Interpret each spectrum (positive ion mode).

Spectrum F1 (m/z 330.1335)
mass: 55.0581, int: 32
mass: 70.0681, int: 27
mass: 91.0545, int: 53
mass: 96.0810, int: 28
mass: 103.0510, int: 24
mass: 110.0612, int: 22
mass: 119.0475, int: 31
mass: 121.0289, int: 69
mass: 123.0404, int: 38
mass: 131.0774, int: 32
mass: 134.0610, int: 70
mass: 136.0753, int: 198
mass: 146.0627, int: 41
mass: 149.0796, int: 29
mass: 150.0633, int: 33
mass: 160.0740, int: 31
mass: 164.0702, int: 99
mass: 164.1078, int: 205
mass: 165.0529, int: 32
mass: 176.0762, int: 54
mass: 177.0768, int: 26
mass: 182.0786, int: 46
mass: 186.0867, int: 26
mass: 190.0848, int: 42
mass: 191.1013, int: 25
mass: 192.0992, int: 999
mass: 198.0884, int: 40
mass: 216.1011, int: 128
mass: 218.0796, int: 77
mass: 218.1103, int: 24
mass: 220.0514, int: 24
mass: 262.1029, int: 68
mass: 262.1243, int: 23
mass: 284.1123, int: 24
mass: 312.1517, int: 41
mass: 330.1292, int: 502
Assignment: Small ions: 91.0545 C7H7+. Tentative formulas, best first: C13H25NNaO5S+ (score 0.11, explains 79%). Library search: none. Observed at 14.9 min.

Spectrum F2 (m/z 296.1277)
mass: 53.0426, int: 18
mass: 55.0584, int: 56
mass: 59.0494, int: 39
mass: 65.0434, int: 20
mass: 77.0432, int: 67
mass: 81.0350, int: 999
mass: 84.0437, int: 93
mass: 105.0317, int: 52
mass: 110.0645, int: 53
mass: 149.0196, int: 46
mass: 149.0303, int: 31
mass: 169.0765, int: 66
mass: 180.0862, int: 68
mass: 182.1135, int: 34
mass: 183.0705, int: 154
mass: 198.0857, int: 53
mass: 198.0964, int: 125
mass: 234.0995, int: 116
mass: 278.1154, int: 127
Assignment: Ion formula probably C18H18NO3+. Much of the strong signal is not assigned to this ion. Observed at 14.9 min.

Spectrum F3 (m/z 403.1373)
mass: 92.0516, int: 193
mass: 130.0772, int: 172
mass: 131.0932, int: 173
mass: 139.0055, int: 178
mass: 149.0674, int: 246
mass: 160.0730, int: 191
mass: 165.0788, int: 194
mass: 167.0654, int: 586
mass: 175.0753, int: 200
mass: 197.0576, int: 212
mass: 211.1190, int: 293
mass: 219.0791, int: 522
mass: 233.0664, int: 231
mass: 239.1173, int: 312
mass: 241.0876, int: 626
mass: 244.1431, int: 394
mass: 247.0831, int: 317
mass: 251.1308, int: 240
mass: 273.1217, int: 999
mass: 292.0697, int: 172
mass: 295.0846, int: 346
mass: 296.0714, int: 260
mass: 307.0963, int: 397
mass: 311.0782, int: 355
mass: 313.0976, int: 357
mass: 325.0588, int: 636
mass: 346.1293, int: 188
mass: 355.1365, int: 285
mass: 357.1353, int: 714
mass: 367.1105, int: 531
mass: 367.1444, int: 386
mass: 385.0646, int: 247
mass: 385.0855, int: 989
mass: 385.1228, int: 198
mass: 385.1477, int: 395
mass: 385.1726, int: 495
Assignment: Precursor loses CH2O2 to 357.1353, CH4S to 355.1365, C6H10O5 to 241.0876. No confident formula. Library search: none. Observed at 14.9 min.

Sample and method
Source given for the study: vinegar
Mass spectrometer: Agilent 5977B,  TripleTOF5600
This injection: material: commercial vinegar
Data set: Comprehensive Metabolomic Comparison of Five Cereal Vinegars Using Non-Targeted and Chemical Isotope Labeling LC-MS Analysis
